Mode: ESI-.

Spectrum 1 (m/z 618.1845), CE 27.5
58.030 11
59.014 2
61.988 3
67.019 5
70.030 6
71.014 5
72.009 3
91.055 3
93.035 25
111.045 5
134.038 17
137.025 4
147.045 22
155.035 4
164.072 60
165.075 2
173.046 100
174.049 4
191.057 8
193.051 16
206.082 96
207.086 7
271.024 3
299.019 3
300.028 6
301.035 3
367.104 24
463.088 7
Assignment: Small ions: 173.046 C7H9O5-, 93.035 C6H5O-, 71.014 C3H3O2-, 70.030 C3H4NO-, 58.030 C2H4NO-. Commonly read as 93.035 (phenolate), though other structures fit. Tentative formulas, best first: C29H32NO14-, score 0.21.

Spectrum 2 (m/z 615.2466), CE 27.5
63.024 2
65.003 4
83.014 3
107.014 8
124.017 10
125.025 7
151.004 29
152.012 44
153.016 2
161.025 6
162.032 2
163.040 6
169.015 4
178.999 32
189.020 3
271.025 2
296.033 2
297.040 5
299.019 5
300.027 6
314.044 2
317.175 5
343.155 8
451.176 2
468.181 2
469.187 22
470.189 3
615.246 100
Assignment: Small ions: 125.025 C6H5O3-, 83.014 C4H3O2-.

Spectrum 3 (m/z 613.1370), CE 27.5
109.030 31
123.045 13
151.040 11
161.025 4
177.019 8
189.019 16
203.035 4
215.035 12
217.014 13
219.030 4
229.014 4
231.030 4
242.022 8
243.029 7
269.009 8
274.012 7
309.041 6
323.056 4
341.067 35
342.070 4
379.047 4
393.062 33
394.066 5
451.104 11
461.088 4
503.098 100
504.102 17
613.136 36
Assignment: Best ion formula, uncertain: C33H25O12-. (p = 0.89).
Peaks:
109.030: C6H5O2-
123.045: C7H7O2-
151.040: C8H7O3-
161.025: C9H5O3-
177.019: C9H5O4-
203.035: C11H7O4-
215.035: C12H7O4-
219.030: C11H7O5-
231.030: C12H7O5-
243.029: C13H7O5-
309.041: C17H9O6-
323.056: C18H11O6-
341.067: C18H13O7-
379.047: C20H11O8-
393.062: C21H13O8-
451.104: C24H19O9-
503.098: C27H19O10-
613.136: C33H25O12- precursor

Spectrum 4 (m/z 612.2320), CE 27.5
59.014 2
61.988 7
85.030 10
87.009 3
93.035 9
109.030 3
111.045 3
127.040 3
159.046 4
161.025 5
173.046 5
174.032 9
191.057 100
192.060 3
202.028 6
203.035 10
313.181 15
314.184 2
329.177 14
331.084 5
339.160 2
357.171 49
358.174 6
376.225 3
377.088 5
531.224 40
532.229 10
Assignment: Small ions: 93.035 C6H5O-, 85.030 C4H5O2-. Tentative formulas, best first: C27H39N3O11P-, score 0.26.

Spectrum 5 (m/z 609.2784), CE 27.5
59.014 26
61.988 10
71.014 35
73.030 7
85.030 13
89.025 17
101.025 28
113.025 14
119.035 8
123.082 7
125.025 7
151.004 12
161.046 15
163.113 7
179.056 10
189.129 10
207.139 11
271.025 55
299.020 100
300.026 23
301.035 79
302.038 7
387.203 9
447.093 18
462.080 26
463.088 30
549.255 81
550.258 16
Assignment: Best ion formula, uncertain: C27H45O15-. (p = 0.63).
Peaks:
59.014: C2H3O2-
71.014: C3H3O2-
73.030: C3H5O2-
85.030: C4H5O2-
89.025: C3H5O3-
101.025: C4H5O3-
113.025: C5H5O3-
119.035: C4H7O4-
123.082: C8H11O-
125.025: C6H5O3-
161.046: C6H9O5-
163.113: C11H15O-
179.056: C6H11O6-
189.129: C13H17O-
207.139: C13H19O2-
301.035: C15H9O7-
387.203: C19H31O8-
549.255: C25H41O13-

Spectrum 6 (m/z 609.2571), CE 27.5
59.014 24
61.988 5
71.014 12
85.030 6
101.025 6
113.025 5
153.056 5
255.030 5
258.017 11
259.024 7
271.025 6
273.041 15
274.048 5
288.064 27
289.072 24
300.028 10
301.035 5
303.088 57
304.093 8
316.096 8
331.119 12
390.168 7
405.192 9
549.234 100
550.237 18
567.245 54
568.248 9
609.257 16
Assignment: Small ions: 101.025 C4H5O3-, 85.030 C4H5O2-, 71.014 C3H3O2-, 59.014 C2H3O2-.

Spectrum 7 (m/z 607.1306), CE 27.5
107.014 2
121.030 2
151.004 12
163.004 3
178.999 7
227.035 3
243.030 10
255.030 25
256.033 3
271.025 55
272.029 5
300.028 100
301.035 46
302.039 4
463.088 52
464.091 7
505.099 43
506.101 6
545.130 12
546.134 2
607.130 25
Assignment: Tentatively CC(O)(CC(=O)O)CC(=O)OCC1OC(Oc2c(-c3ccc(O)c(O)c3)oc3cc(O)cc(O)c3c2=O)C(O)C(O)C1O or a related isomer (C27H28O16, [M-H]-). (p = 0.52).
Structure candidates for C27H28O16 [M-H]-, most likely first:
0.29 CC(O)(CC(=O)O)CC(=O)OCC1OC(Oc2c(-c3ccc(O)c(O)c3)oc3cc(O)cc(O)c3c2=O)C(O)C(O)C1O
0.71 other
Peaks:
243.030: C13H7O5-
300.028: C15H8O7-•
301.035: C15H9O7-
463.088: C21H19O12-
505.099: C23H21O13-
545.130: C26H25O13-
607.130: C27H27O16- precursor

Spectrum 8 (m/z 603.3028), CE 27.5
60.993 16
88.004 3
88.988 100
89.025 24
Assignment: Small ions: 89.025 C3H5O3-. Commonly read as 89.025 (lactate), though other structures fit. Tentative formulas, best first: C30H43N4O9-, score 0.32.

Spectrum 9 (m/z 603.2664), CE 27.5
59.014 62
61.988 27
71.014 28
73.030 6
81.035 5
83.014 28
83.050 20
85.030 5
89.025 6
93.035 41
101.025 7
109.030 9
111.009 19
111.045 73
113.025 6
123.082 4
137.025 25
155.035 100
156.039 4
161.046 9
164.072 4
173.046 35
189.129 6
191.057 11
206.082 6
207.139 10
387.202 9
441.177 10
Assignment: Tentative formulas, best first: C28H43O14-, score 0.65; C29H39N4O10-, score 0.09. Under C28H43O14-: main product ions: 441.177 C21H29O10-, 387.202 C19H31O8-, 207.139 C13H19O2-, 191.057 C7H11O6-, 189.129 C13H17O-, 173.046 C7H9O5-, 161.046 C6H9O5-, 155.035 C7H7O4-, 137.025 C7H5O3-, 123.082 C8H11O-, 113.025 C5H5O3-, 111.045 C6H7O2-, 111.009 C5H3O3-, 109.030 C6H5O2-, 101.025 C4H5O3-, 93.035 C6H5O-, 89.025 C3H5O3-, 85.030 C4H5O2-, 83.050 C5H7O-, 83.014 C4H3O2-, 81.035 C5H5O-, 73.030 C3H5O2-, 71.014 C3H3O2-, 59.014 C2H3O2-.

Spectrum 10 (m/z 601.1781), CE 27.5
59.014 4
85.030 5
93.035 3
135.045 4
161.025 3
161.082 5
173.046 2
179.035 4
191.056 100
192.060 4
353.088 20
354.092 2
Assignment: Best ion formula, uncertain: C26H33O16-. (p = 0.81).
Peaks:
59.014: C2H3O2-
85.030: C4H5O2-
161.082: C7H13O4-
191.056: C7H11O6-
353.088: C16H17O9-

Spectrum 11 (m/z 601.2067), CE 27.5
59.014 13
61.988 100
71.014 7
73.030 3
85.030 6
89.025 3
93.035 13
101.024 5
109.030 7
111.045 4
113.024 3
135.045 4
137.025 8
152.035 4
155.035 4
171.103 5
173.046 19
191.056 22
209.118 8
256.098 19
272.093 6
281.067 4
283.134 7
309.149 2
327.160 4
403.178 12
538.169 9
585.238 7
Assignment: Small ions: 173.046 C7H9O5-, 109.030 C6H5O2-, 93.035 C6H5O-, 85.030 C4H5O2-, 71.014 C3H3O2-, 59.014 C2H3O2-.

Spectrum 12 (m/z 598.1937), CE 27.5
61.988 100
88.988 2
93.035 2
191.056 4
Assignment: Tentative formulas, best first: C30H32NO12-, score 0.24.

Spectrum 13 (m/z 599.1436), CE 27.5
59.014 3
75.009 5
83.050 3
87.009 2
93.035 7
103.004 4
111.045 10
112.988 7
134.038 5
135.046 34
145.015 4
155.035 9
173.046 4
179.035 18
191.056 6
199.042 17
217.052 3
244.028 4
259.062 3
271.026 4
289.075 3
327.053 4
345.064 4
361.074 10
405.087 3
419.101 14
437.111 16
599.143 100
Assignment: Small ions: 155.035 C7H7O4-, 145.015 C5H5O5-, 111.045 C6H7O2-, 103.004 C3H3O4-, 93.035 C6H5O-, 87.009 C3H3O3-, 83.050 C5H7O-, 75.009 C2H3O3-, 59.014 C2H3O2-. Commonly read as 93.035 (phenolate), though other structures fit.

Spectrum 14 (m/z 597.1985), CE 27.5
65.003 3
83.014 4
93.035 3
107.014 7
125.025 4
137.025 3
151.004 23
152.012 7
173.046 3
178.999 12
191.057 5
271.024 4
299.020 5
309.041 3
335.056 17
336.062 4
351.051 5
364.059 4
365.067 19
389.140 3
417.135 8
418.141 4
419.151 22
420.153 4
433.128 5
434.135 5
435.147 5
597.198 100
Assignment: Neutral losses: C6H10O5 to 435.147, C6H12O6 to 417.135. Small ions: 125.025 C6H5O3-, 93.035 C6H5O-, 83.014 C4H3O2-. Tentative formulas, best first: C32H29N4O8-, score 0.09.

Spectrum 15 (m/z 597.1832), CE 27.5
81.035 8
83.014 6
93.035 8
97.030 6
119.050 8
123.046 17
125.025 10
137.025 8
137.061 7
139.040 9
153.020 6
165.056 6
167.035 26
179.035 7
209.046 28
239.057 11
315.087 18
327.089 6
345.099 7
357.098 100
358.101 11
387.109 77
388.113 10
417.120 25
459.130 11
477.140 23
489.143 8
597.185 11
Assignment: [M-H]- of C27H34O15; best candidate, uncertain: Phloretin + C-Hex, C-Hex, O=C(CCc1ccc(O)cc1)c1c(O)c(C2OC(CO)C(O)C(O)C2O)c(O)c(C2OC(CO)C(O)C(O)C2O)c1O. (p = 0.53).
Structure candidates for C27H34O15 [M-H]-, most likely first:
0.53 Phloretin + C-Hex, C-Hex, O=C(CCc1ccc(O)cc1)c1c(O)c(C2OC(CO)C(O)C(O)C2O)c(O)c(C2OC(CO)C(O)C(O)C2O)c1O
0.47 other
Peaks:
81.035: C5H5O-
83.014: C4H3O2-
93.035: C6H5O-
97.030: C5H5O2-
119.050: C8H7O-
123.046: C7H7O2-
125.025: C6H5O3-
137.025: C7H5O3-
137.061: C8H9O2-
139.040: C7H7O3-
153.020: C7H5O4-
165.056: C9H9O3-
167.035: C8H7O4-
179.035: C9H7O4-
209.046: C10H9O5-
239.057: C11H11O6-
315.087: C17H15O6-
345.099: C18H17O7-
357.098: C19H17O7-
387.109: C20H19O8-
417.120: C21H21O9-
459.130: C23H23O10-
477.140: C23H25O11-
489.143: C24H25O11-
597.185: C27H33O15- precursor

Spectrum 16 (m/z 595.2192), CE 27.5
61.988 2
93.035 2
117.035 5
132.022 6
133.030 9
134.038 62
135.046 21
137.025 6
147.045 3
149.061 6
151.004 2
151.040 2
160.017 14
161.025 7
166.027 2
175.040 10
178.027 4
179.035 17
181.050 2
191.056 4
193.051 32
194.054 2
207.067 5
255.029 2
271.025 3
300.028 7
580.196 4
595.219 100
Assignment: Tentatively 9-O-Feruloyl-5,5'-dimethoxylariciresinol, COc1cc(C=CC(=O)OCC2C(Cc3cc(OC)c(O)c(OC)c3)COC2c2cc(OC)c(O)c(OC)c2)ccc1O or a related isomer (C32H36O11, [M-H]-). (p = 0.51).
Structure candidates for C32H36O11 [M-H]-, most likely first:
0.33 9-O-Feruloyl-5,5'-dimethoxylariciresinol, COc1cc(C=CC(=O)OCC2C(Cc3cc(OC)c(O)c(OC)c3)COC2c2cc(OC)c(O)c(OC)c2)ccc1O
0.67 other
Peaks:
93.035: C6H5O-
117.035: C8H5O-
133.030: C8H5O2-
134.038: C8H6O2-•
135.046: C8H7O2-
137.025: C7H5O3-
147.045: C9H7O2-
149.061: C9H9O2-
161.025: C9H5O3-
175.040: C10H7O3-
179.035: C9H7O4-
191.056: C7H11O6-
193.051: C10H9O4-
207.067: C11H11O4-
300.028: C15H8O7-•
595.219: C32H35O11- precursor

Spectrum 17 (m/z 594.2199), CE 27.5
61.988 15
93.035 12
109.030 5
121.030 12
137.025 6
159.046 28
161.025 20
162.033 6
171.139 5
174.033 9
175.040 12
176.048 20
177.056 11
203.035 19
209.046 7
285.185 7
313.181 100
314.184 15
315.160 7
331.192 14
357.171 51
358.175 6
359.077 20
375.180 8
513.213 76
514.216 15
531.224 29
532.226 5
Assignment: Small ions: 171.139 C10H19O2-, 109.030 C6H5O2-, 93.035 C6H5O-.

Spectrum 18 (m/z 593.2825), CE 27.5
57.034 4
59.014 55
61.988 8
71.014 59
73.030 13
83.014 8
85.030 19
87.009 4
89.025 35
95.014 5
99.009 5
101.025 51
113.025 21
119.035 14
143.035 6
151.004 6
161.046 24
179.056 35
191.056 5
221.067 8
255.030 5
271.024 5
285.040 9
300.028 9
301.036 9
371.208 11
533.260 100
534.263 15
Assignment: Ion C27H45O14-, likely [M+CH3COO]- of C25H42O12; structure open. (p = 0.83).
Peaks:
57.034: C3H5O-
59.014: C2H3O2-
71.014: C3H3O2-
73.030: C3H5O2-
83.014: C4H3O2-
85.030: C4H5O2-
87.009: C3H3O3-
89.025: C3H5O3-
95.014: C5H3O2-
99.009: C4H3O3-
101.025: C4H5O3-
113.025: C5H5O3-
119.035: C4H7O4-
143.035: C6H7O4-
161.046: C6H9O5-
179.056: C6H11O6-
191.056: C7H11O6-
221.067: C8H13O7-
285.040: C15H9O6-
301.036: C15H9O7-
371.208: C19H31O7-
533.260: C25H41O12-

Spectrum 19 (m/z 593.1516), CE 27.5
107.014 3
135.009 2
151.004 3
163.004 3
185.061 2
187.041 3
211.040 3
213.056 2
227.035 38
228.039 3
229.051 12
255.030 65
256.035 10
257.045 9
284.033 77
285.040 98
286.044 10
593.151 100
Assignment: Tentatively kaempferol-3-O-rutinoside, CC1OC(OCC2OC(Oc3c(-c4ccc(O)cc4)oc4cc(O)cc(O)c4c3=O)C(O)C(O)C2O)C(O)C(O)C1O or a related isomer (C27H30O15, [M-H]-). (p = 0.67).
Structure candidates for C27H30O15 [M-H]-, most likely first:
0.67 kaempferol-3-O-rutinoside, CC1OC(OCC2OC(Oc3c(-c4ccc(O)cc4)oc4cc(O)cc(O)c4c3=O)C(O)C(O)C2O)C(O)C(O)C1O
0.03 Kaempferol-3-O-glucoside-3''-rhamnoside, CC1OC(OC2C(O)C(CO)OC(Oc3c(-c4ccc(O)cc4)oc4cc(O)cc(O)c4c3=O)C2O)C(O)C(O)C1O
0.03 Kaempferol-7-O-neohesperidoside, CC1OC(OC2C(Oc3c(-c4ccc(O)cc4)oc4cc(O)cc(O)c4c3=O)OC(CO)C(O)C2O)C(O)C(O)C1O
0.27 other
Peaks:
227.035: C13H7O4-
229.051: C13H9O4-
257.045: C14H9O5-
284.033: C15H8O6-•
285.040: C15H9O6-
593.151: C27H29O15- precursor

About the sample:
Study organism: Houttuynia cordata
Instrument: Q Exactive
Dataset: Reference metabolome of Houttuynia cordata, several tissues, redundant spectra removed
